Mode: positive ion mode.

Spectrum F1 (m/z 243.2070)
243.2067, 0.776 <precursor>
226.1803, 0.057 <C13H24NO2+>
225.1962, 0.028
225.0948, 0.048
184.1696, 0.188 <C11H22NO+>
183.1486, 0.030
179.1543, 0.034
161.0961, 0.250
143.0855, 0.358
131.1181, 0.035
130.1227, 0.022
130.0862, 0.024
129.1025, 0.025
128.0620, 0.067
117.0697, 0.044 <C9H9+>
114.0914, 1.000 <C6H12NO+>
105.0699, 0.041 <C8H9+>
91.0542, 0.269 <C7H7+>
86.0965, 0.092 <C5H12N+>
84.0809, 0.084 <C5H10N+>
72.0811, 0.217 <C4H10N+>
72.0447, 0.110 <C3H6NO+>
70.0654, 0.133 <C4H8N+>
60.0448, 0.021
-> C13H27N2O2+; most likely C13H26N2O2 as [M+H]+. No structure assigned. It comes off at 143 s.

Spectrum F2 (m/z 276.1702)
276.1697, 0.191 <precursor>
269.2232, 0.025
231.1486, 0.037
231.0973, 0.026
198.1488, 0.036
197.1366, 0.025
184.1342, 0.026
171.1133, 0.039
170.1541, 0.026
136.0759, 0.177 <C8H10NO+>
129.1022, 1.000 <C6H13N2O+>
122.0631, 0.045
120.0810, 0.213 <C8H10N+>
107.0490, 0.042 <C7H7O+>
105.0370, 0.119
86.0966, 0.117 <C5H12N+>
84.0808, 0.342 <C5H10N+>
83.8880, 0.021
75.9632, 0.022
70.0655, 0.076 <C4H8N+>
69.0700, 0.030
62.0212, 0.029
61.0402, 0.030
-> Tentative composition C15H22N3O2+. It comes off at 147 s.
Chance of each structure for C15H23N3O3 [M+H-H2O]+: phenylalanyllysine, NCCCCC(NC(=O)C(N)Cc1ccccc1)C(=O)O 0.07; Lysylphenylalanine, NCCCCC(N)C(=O)NC(Cc1ccccc1)C(=O)O 0.05; other 0.88

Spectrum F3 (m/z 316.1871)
316.1872, 0.357 <precursor>
298.1761, 0.046 <C14H24N3O4+>
253.1546, 0.117 <C13H21N2O3+>
216.0979, 0.051 <C8H14N3O4+>
201.1232, 0.035
184.0714, 0.022
183.1129, 0.022
170.0930, 0.021
159.0766, 0.152 <C6H11N2O3+>
158.1175, 0.046 <C8H16NO2+>
153.0659, 0.072 <C7H9N2O2+>
141.0909, 0.197 <C8H13O2+>
140.1068, 0.111 <C8H14NO+>
139.0504, 0.041 <C6H7N2O2+>
129.1020, 0.035
123.0805, 0.029
116.0706, 0.642 <C5H10NO2+>
115.0864, 0.048 <C5H11N2O+>
114.0549, 0.044 <C5H8NO2+>
113.0962, 0.052 <C7H13O+>
113.0710, 0.126 <C5H9N2O+>
95.0855, 0.121 <C7H11+>
86.0966, 0.034
84.0810, 0.071 <C5H10N+>
72.0811, 0.028
70.0654, 1.000 <C4H8N+>
61.0401, 0.029
-> Tentative composition C14H26N3O5+. Class: Carboxylic acids and derivatives. It comes off at 148 s.

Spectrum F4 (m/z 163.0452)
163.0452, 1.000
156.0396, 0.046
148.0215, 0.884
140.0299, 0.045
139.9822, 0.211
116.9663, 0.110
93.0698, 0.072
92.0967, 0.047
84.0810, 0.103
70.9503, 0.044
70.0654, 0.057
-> No confident formula. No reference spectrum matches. It comes off at 149 s.

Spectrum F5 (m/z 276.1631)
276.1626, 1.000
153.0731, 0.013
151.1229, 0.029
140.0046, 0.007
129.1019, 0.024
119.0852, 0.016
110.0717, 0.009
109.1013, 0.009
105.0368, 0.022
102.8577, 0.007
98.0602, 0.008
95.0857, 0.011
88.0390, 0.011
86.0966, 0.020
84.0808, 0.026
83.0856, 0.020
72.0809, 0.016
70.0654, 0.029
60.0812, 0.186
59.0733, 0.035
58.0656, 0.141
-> Low-mass fragments fit 95.0857 C7H11+, 88.0390 C3H6NO2+, 86.0966 C5H12N+, 84.0808 C5H10N+, 83.0856 C6H11+, 72.0809 C4H10N+, 70.0654 C4H8N+, 60.0812 C3H10N+, 58.0656 C3H8N+. Formula candidates: C13H26NO3S+ (77% of fragment height). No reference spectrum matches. It comes off at 152 s.

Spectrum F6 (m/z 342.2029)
342.2016, 1.000 <precursor>
324.1914, 0.401 <C16H26N3O4+>
324.1573, 0.039
306.1810, 0.263 <C16H24N3O3+>
296.1971, 0.026 <C15H26N3O3+>
288.1700, 0.037 <C16H22N3O2+>
278.1867, 0.377 <C15H24N3O2+>
260.1753, 0.047 <C15H22N3O+>
248.1753, 0.040 <C14H22N3O+>
211.1326, 0.046 <C12H19O3+>
193.1235, 0.025
168.0771, 0.112 <C7H10N3O2+>
150.0659, 0.042 <C7H8N3O+>
140.0820, 0.031 <C6H10N3O+>
137.8891, 0.024
129.1021, 0.038 <C6H13N2O+>
122.0707, 0.024 <C6H8N3+>
116.0702, 0.063
114.0662, 0.272 <C4H8N3O+>
86.0963, 0.090 <C5H12N+>
84.0807, 0.083 <C5H10N+>
72.0808, 0.033 <C4H10N+>
70.0652, 0.105 <C4H8N+>
-> Tentative composition C16H28N3O5+. It comes off at 156 s.

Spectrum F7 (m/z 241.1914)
241.1913, 1.000 <precursor>
232.1671, 0.037
224.1643, 0.076 <C13H22NO2+>
223.1811, 0.081 <C13H23N2O+>
223.1452, 0.020
198.1489, 0.251 <C11H20NO2+>
197.1469, 0.022
196.1714, 0.025
182.1549, 0.030
154.0494, 0.022
153.1387, 0.020 <C9H17N2+>
128.0705, 0.144 <C6H10NO2+>
116.8435, 0.019
111.0927, 0.022
111.0554, 0.023 <C5H7N2O+>
110.0969, 0.023 <C7H12N+>
109.0762, 0.019 <C6H9N2+>
89.0382, 0.026 <C7H5+>
88.1121, 0.026 <C5H14N+>
86.0967, 0.025 <C5H12N+>
84.0808, 0.133 <C5H10N+>
82.0652, 0.024 <C5H8N+>
72.0810, 0.048 <C4H10N+>
70.0655, 0.082 <C4H8N+>
-> Tentative composition C13H25N2O2+. It comes off at 157 s.

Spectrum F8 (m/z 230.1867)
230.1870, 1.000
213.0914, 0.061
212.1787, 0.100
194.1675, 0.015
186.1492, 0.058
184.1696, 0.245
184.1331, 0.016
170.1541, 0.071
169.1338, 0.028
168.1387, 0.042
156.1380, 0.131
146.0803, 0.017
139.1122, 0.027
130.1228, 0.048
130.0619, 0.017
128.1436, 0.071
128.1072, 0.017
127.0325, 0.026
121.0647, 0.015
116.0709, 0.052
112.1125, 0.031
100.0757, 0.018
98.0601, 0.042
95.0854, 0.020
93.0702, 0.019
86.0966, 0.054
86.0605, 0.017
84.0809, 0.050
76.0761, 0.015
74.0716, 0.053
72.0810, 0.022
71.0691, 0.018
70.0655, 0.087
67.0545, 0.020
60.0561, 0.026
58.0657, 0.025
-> Low-mass fragments fit 170.1541 C10H20NO+, 169.1338 C9H17N2O+, 156.1380 C9H18NO+, 139.1122 C9H15O+, 130.1228 C7H16NO+, 128.1436 C8H18N+, 128.1072 C7H14NO+, 116.0709 C5H10NO2+, 112.1125 C7H14N+, 100.0757 C5H10NO+, 98.0601 C5H8NO+, 95.0854 C7H11+, 93.0702 C7H9+, 86.0966 C5H12N+, 86.0605 C4H8NO+, 84.0809 C5H10N+, 76.0761 C3H10NO+, 74.0716 C2H8N3+, 72.0810 C4H10N+, 70.0655 C4H8N+, 67.0545 C5H7+. No confident formula. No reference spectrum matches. It comes off at 159 s.

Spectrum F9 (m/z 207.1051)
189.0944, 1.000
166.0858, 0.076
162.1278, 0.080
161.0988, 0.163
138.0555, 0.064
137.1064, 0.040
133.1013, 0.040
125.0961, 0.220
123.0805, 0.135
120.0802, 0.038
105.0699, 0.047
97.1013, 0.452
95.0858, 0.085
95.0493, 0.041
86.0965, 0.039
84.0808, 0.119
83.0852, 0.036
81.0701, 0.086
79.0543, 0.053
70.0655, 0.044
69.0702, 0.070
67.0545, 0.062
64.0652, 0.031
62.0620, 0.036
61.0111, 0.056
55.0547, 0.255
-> Precursor loses H2O to 189.0944, CH2O2 to 161.0988. Low-mass fragments fit 97.1013 C7H13+, 69.0702 C5H9+. No confident formula. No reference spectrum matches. It comes off at 161 s.

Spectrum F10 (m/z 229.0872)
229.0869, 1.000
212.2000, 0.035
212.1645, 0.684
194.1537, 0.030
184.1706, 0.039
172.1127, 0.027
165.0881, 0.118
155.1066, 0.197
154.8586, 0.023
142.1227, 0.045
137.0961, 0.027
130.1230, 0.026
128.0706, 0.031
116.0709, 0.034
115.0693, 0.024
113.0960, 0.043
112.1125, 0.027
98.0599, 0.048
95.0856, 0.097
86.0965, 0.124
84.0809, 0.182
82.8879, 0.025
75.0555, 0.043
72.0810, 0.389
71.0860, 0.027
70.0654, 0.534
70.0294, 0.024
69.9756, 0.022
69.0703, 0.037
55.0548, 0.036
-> Low-mass fragments fit 155.1066 C9H15O2+, 113.0960 C7H13O+, 86.0965 C5H12N+, 75.0555 C2H7N2O+, 72.0810 C4H10N+, 70.0654 C4H8N+. No confident formula. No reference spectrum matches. It comes off at 162 s.

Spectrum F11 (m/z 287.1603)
287.1604, 0.721 <precursor>
270.1703, 0.090
269.1857, 0.211
252.1593, 0.058
251.1749, 0.069
241.1917, 0.075
227.1384, 0.057 <C11H19N2O3+>
225.1381, 0.058
224.1649, 0.156
223.1804, 0.119
189.1124, 0.068 <C9H17O4+>
157.0608, 0.544 <C6H9N2O3+>
155.1066, 0.208 <C9H15O2+>
154.1225, 0.219 <C9H16NO+>
152.0705, 1.000 <C8H10NO2+>
151.0865, 0.047 <C8H11N2O+>
140.0706, 0.096 <C7H10NO2+>
139.0504, 0.133 <C6H7N2O2+>
137.0959, 0.086 <C9H13O+>
134.0599, 0.179 <C8H8NO+>
125.0962, 0.092 <C8H13O+>
116.0703, 0.108 <C5H10NO2+>
115.0866, 0.067 <C5H11N2O+>
115.0503, 0.199 <C4H7N2O2+>
109.1012, 0.134 <C8H13+>
97.1012, 0.050 <C7H13+>
97.0396, 0.043 <C4H5N2O+>
95.0854, 0.207 <C7H11+>
93.0699, 0.047 <C7H9+>
90.0550, 0.097 <C3H8NO2+>
85.0397, 0.065 <C3H5N2O+>
84.0807, 0.084 <C5H10N+>
72.0810, 0.339 <C4H10N+>
70.0654, 0.436 <C4H8N+>
70.0289, 0.060 <C3H4NO+>
67.0546, 0.062 <C5H7+>
-> Tentative composition C13H23N2O5+. This scan alone may not settle the call. It comes off at 167 s.

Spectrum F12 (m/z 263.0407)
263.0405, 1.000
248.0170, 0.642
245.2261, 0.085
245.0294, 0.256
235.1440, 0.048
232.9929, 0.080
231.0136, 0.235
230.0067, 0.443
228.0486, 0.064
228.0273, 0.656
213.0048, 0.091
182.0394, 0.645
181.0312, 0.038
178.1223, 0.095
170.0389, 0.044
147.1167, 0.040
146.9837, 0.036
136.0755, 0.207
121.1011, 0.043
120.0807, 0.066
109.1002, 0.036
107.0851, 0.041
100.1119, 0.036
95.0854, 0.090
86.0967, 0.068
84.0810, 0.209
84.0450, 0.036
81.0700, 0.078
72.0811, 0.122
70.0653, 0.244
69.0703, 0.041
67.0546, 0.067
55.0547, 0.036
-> Precursor loses H2O to 245.0294, CH4O to 231.0136. Low-mass fragments fit 55.0547 C4H7+. No confident formula. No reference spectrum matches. It comes off at 170 s.

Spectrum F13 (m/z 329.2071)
329.2068, 1.000 <precursor>
312.2171, 0.468
312.1801, 0.256 <C16H26NO5+>
311.2393, 0.089
311.1971, 0.055 <C16H27N2O4+>
283.2012, 0.244 <C15H27N2O3+>
271.2099, 0.170
270.2079, 0.052
265.1911, 0.205 <C15H25N2O2+>
253.1987, 0.106
242.1737, 0.056
235.1180, 0.072
223.1805, 0.054 <C13H23N2O+>
170.1176, 0.055 <C9H16NO2+>
158.1174, 0.057 <C8H16NO2+>
156.0770, 0.145
142.0862, 0.365 <C7H12NO2+>
141.1018, 0.056 <C7H13N2O+>
128.0705, 0.084 <C6H10NO2+>
125.0960, 0.094 <C8H13O+>
120.0807, 0.771 <C8H10N+>
116.0706, 0.099 <C5H10NO2+>
115.0863, 0.073 <C5H11N2O+>
110.0713, 0.489
109.1011, 0.056 <C8H13+>
103.0543, 0.053 <C8H7+>
98.0601, 0.151 <C5H8NO+>
97.1009, 0.090 <C7H13+>
95.0856, 0.073 <C7H11+>
89.1073, 0.087 <C4H13N2+>
86.0964, 0.244 <C5H12N+>
84.0809, 0.188 <C5H10N+>
72.0810, 0.894 <C4H10N+>
70.0654, 0.468 <C4H8N+>
67.0546, 0.063 <C5H7+>
55.0548, 0.066 <C4H7+>
-> C16H29N2O5+; most likely C16H28N2O5 as [M+H]+. No structure assigned. It comes off at 170 s.

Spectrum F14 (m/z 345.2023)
345.2022, 0.323 <precursor>
327.2350, 0.133
327.1946, 0.036
309.2262, 0.035
282.2035, 0.035
282.1694, 0.059 <C15H24NO4+>
281.1854, 0.076 <C15H25N2O3+>
264.1596, 0.075 <C15H22NO3+>
214.1633, 0.035
199.1526, 0.042
198.1481, 0.032
186.1678, 0.075
185.1640, 0.047 <C10H21N2O+>
175.1181, 0.027
165.0543, 0.049 <C9H9O3+>
139.0862, 0.034
136.0753, 0.051 <C8H10NO+>
130.0862, 0.101 <C6H12NO2+>
129.1019, 0.146 <C6H13N2O+>
125.0961, 0.035
121.1011, 0.034
116.0706, 0.100 <C5H10NO2+>
115.0865, 0.078 <C5H11N2O+>
113.0710, 0.033
111.0804, 0.036
107.0855, 0.032
97.1013, 0.027
93.0698, 0.029
88.0759, 0.031
87.0998, 0.068
86.0964, 0.510 <C5H12N+>
84.0808, 1.000 <C5H10N+>
73.0843, 0.035
72.0810, 0.117 <C4H10N+>
70.0654, 0.467 <C4H8N+>
69.0701, 0.050 <C5H9+>
-> Tentative composition C16H29N2O6+. This scan alone may not settle the call. It comes off at 173 s.

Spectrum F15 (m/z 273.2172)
273.2173, 0.237 <precursor>
256.1905, 0.165 <C14H26NO3+>
255.1715, 0.022
245.0480, 0.021
229.1333, 0.041
223.1804, 0.034
210.1487, 0.151 <C12H20NO2+>
203.1285, 0.022
196.1328, 0.023
170.1174, 0.030
147.1128, 0.044 <C6H15N2O2+>
146.0966, 0.046 <C10H12N+>
144.1020, 0.065 <C7H14NO2+>
130.1224, 0.048 <C7H16NO+>
130.0862, 0.143 <C6H12NO2+>
129.1022, 0.241 <C6H13N2O+>
126.0911, 0.032
116.0705, 0.063 <C5H10NO2+>
112.0756, 0.030
101.1075, 0.032
99.0804, 0.110 <C6H11O+>
86.0964, 0.063 <C5H12N+>
84.0808, 1.000 <C5H10N+>
81.0699, 0.023
72.0810, 0.167 <C4H10N+>
71.0858, 0.138 <C5H11+>
70.0654, 0.171 <C4H8N+>
-> [M+H]+ of C14H28N2O3; a weak lead is Lys-C8:0, CCCCCCCC(=O)NC(CCCCN)C(=O)O or something close to it. It comes off at 178 s.
Chance of each structure for C14H28N2O3 [M+H]+: Lys-C8:0, CCCCCCCC(=O)NC(CCCCN)C(=O)O 0.25; Ornithine-C9:0, CCCCCCCCC(=O)NC(CCCN)C(=O)O 0.20; N(6)-(Octanoyl)lysine, CCCCCCCC(=O)NCCCCC(N)C(=O)O 0.03; other 0.52

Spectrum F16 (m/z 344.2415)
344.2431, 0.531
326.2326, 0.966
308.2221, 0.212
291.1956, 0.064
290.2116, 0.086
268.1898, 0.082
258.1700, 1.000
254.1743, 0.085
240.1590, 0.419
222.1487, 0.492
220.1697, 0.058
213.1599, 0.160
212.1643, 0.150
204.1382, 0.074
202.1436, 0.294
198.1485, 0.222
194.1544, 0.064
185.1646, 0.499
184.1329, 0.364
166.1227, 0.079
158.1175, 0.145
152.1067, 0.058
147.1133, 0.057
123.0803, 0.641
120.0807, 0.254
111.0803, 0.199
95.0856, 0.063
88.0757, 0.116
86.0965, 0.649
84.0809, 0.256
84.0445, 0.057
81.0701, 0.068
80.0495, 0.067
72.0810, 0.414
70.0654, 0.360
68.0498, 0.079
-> Low-mass fragments fit 166.1227 C10H16NO+, 158.1175 C8H16NO2+, 152.1067 C9H14NO+, 123.0803 C8H11O+, 120.0807 C8H10N+, 111.0803 C7H11O+, 95.0856 C7H11+, 88.0757 C4H10NO+, 86.0965 C5H12N+, 84.0809 C5H10N+, 84.0445 C4H6NO+, 81.0701 C6H9+, 80.0495 C5H6N+, 72.0810 C4H10N+, 70.0654 C4H8N+, 68.0498 C4H6N+. No confident formula. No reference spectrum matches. It comes off at 180 s.

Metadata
Source given for the study: environmental samples
Mass spectrometer: Q Exactive
Study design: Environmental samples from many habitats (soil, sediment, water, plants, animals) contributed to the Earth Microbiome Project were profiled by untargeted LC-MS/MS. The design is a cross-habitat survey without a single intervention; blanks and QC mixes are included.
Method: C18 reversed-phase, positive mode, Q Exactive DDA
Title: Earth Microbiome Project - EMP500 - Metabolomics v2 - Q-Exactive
